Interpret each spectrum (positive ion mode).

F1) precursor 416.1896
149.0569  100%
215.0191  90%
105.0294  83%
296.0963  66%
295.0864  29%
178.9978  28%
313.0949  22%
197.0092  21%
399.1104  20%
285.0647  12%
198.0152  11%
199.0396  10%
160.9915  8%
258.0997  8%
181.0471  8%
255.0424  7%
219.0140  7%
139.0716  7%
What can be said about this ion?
Tentative composition C19H30NO9+. Much of the strong signal is not assigned to this ion. tR 287 s.

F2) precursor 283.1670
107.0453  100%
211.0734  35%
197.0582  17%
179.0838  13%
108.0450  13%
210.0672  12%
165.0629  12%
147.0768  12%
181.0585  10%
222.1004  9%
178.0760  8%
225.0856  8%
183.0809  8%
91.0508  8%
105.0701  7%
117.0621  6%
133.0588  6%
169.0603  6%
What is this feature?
Tentative composition C19H23O2+. This scan alone may not settle the call. Much of the strong signal is not assigned to this ion. tR 267 s.

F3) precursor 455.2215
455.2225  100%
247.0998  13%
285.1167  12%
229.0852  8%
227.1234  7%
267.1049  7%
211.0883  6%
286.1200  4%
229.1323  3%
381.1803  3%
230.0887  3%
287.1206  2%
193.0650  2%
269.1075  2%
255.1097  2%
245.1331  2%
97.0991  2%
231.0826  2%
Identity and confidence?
Tentative composition C21H36NaO9+. Another ion of the same compound would help confirm this. tR 311 s.

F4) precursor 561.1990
323.0800  100%
295.0833  50%
341.0879  49% C19H12F3N2O+
261.1050  47%
313.0951  44%
215.0177  43%
342.0945  26%
197.0104  24%
325.1944  19% C22H26FO+
262.1090  16%
324.0777  15%
337.1009  15%
216.0210  11%
314.0938  11%
277.0705  11% C15H10F3NO+•
237.0411  11%
321.1174  10%
296.0826  10%
Which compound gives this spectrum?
Ion C29H29F4N2O5+, likely [M+H]+ of C29H28F4N2O5; structure open. This scan alone may not settle the call. tR 289 s.
Ranked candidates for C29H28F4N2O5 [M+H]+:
- COCCCOC(=O)Cc1ccc(C)cc1OCc1cc(-c2ccnc(CN)c2F)c2occ(C(F)(F)F)c2c1, p=0.21
- none of these, p=0.79

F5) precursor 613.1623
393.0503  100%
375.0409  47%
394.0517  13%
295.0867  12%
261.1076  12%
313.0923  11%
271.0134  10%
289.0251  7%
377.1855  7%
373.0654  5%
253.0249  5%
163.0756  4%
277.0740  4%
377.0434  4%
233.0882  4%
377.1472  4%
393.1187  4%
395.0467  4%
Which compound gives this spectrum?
Formula candidates: C27H30N2NaO13+ (score 0.10, explains 97%). tR 294 s.

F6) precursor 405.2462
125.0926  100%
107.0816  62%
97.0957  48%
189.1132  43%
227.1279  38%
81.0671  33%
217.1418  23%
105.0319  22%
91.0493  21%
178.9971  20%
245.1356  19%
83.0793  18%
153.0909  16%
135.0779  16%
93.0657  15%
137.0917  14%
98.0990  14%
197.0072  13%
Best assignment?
Tentative composition C20H37O8+. Much of the strong signal is not assigned to this ion. tR 300 s.

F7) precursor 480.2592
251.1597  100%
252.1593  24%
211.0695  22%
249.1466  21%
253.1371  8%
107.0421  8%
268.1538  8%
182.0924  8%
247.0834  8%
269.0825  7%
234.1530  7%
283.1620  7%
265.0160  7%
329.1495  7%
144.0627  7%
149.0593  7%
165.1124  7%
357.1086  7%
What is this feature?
Tentative composition C25H38NO8+. This scan alone may not settle the call. Much of the strong signal is not assigned to this ion. tR 275 s.

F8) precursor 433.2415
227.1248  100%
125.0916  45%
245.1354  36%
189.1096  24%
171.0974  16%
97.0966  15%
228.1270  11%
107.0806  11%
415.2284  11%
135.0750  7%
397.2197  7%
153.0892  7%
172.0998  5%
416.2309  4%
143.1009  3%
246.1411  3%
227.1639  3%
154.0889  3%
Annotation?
Tentative composition C21H37O9+. This scan alone may not settle the call. Much of the strong signal is not assigned to this ion. tR 312 s.

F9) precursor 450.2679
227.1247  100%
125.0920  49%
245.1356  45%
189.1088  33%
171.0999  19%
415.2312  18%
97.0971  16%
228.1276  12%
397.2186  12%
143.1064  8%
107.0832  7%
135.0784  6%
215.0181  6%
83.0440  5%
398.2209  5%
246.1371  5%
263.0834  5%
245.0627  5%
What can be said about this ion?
Tentative composition C21H40NO9+. This scan alone may not settle the call. Much of the strong signal is not assigned to this ion. tR 312 s.

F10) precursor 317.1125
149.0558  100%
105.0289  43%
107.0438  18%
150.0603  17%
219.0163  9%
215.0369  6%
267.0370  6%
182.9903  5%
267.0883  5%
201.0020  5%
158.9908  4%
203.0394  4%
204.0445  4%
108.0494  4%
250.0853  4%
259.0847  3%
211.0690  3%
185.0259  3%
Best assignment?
Tentative composition C15H22ClO5+. This scan alone may not settle the call. Much of the strong signal is not assigned to this ion. tR 266 s.

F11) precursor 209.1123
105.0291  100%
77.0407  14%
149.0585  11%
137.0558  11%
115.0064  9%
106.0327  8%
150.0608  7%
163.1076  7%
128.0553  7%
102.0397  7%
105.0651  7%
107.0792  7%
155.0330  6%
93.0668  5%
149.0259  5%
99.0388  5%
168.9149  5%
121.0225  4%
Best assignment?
Formula candidates: C7H17N2O5+ (score 0.27, explains 31%). Small ions: 105.0651 C3H9N2O2+. tR 261 s.

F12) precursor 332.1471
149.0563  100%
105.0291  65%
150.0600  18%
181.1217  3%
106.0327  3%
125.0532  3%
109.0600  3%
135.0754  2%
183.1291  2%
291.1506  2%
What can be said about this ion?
The ion is C18H22NO5+. This scan alone may not settle the call. Much of the strong signal is not assigned to this ion. tR 268 s.

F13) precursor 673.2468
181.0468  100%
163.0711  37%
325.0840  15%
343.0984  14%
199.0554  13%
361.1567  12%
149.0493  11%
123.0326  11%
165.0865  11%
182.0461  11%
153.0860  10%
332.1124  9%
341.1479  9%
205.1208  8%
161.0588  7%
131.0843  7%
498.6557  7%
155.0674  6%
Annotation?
Tentative composition C34H41O14+. This scan alone may not settle the call. Much of the strong signal is not assigned to this ion. tR 259 s.

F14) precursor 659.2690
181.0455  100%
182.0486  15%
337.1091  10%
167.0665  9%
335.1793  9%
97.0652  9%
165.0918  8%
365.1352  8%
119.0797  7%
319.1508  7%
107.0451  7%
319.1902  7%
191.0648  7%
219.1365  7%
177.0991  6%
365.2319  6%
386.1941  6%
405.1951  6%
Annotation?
Tentative composition C34H43O13+. This scan alone may not settle the call. Much of the strong signal is not assigned to this ion. tR 267 s.

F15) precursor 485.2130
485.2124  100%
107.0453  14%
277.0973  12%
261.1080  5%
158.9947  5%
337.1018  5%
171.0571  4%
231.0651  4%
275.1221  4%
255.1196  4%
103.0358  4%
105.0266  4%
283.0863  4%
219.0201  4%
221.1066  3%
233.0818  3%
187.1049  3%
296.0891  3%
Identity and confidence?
The ion is C25H34NaO8+. Another ion of the same compound would help confirm this. tR 271 s.

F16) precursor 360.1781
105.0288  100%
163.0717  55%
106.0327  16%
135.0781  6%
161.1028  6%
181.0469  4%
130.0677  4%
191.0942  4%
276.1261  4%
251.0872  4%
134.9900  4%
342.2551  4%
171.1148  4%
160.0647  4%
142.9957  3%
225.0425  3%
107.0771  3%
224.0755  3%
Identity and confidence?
Tentative composition C20H26NO5+. This scan alone may not settle the call. Much of the strong signal is not assigned to this ion. tR 268 s.

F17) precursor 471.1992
261.1079  100% C13H18NaO4+
309.1448  50% C18H22NaO3+
233.0777  31% C11H14NaO4+
235.0711  29% C14H12NaO2+
162.0635  22%
229.0828  22% C12H14NaO3+
137.0557  20%
267.0956  19%
133.0614  15% C7H10NaO+
262.1092  15%
277.1202  13% C17H18NaO2+
161.0546  12%
147.0803  11% C10H11O+
236.0753  11%
310.1501  10%
147.0435  10% C9H7O2+
249.1225  10%
185.0936  9% C11H14NaO+
Which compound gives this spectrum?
Tentative composition C24H32NaO8+. This scan alone may not settle the call. tR 284 s.

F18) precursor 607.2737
366.1377  100% C29H18+•
365.1336  72% C17H21N2O7+
367.1402  41%
261.1073  27% C10H17N2O6+
197.0549  23% C8H9N2O4+
145.0435  19%
262.1027  16% C9H16N3O6+
265.1476  16%
99.0397  12%
373.1785  11% C25H25O3+
169.0454  11% C3H9N2O6+
291.1587  10%
368.1449  10%
367.2007  10% C22H27N2O3+
366.1917  9% C19H28NO6+
107.0436  9%
337.1071  8% C20H17O5+
159.0710  8%
What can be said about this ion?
Tentative composition C32H39N4O8+. tR 282 s.
Ranked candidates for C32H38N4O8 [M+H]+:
- CN(C)c1cc(-c2ccc(CN3CCCC3)o2)c(O)c2c1CC1CC3C(N(C)C)C(=O)C(C(N)=O)=C(O)C3(O)C(=O)C1=C2O, p=0.37
- none of these, p=0.63

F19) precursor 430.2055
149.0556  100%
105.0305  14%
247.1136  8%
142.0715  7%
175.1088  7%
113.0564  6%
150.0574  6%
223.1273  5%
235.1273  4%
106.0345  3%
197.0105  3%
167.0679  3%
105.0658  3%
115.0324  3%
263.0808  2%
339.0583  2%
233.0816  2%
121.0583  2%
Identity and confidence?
Tentative composition C20H32NO9+. This scan alone may not settle the call. Much of the strong signal is not assigned to this ion. tR 302 s.

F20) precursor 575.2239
337.1021  100% C18H18NaO5+
261.1066  35%
259.0916  34%
338.1043  25%
365.1333  19% C20H22NaO5+
260.0955  7%
339.1111  3%
366.1382  3%
262.1047  3%
233.0769  2%
What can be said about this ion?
Tentative composition C31H36NaO9+. tR 306 s.

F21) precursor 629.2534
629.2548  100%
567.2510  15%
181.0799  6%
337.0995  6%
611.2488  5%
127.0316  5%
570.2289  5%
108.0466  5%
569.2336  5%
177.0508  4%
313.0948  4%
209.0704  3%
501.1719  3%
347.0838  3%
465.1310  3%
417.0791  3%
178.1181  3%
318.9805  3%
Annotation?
Tentative composition C31H42NaO12+. This scan alone may not settle the call. tR 281 s.

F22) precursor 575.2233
337.1026  100% C18H18NaO5+
261.1066  25%
338.1054  18%
365.1336  6% C20H22NaO5+
262.1100  5%
339.1095  2%
Best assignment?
Tentative composition C31H36NaO9+. tR 282 s.

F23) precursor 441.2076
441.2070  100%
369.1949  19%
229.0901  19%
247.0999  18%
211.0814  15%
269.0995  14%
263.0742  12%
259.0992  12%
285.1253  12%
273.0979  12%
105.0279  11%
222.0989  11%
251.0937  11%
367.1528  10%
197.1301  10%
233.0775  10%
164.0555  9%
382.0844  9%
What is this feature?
The ion is C20H34NaO9+. Another ion of the same compound would help confirm this. tR 297 s.

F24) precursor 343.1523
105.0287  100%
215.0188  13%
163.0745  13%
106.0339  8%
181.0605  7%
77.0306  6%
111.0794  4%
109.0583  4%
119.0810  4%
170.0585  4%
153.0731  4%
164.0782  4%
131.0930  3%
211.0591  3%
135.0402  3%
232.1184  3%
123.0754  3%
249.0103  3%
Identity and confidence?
The ion is C20H23O5+. Much of the strong signal is not assigned to this ion. tR 259 s.

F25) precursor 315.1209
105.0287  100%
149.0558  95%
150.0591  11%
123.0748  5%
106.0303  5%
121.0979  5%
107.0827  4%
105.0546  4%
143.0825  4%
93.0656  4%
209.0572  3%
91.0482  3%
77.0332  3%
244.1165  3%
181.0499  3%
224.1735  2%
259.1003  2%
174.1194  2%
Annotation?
Tentative composition C18H19O5+. This scan alone may not settle the call. Much of the strong signal is not assigned to this ion. tR 296 s.

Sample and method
Sample origin: Homo sapiens
Mass spectrometer: maXis
Study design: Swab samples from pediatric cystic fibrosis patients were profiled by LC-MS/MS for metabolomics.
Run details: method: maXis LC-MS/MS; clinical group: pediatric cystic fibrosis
Project: Pediatric CF samples
Tags: Cystic fibrosis, pediatric
Accession: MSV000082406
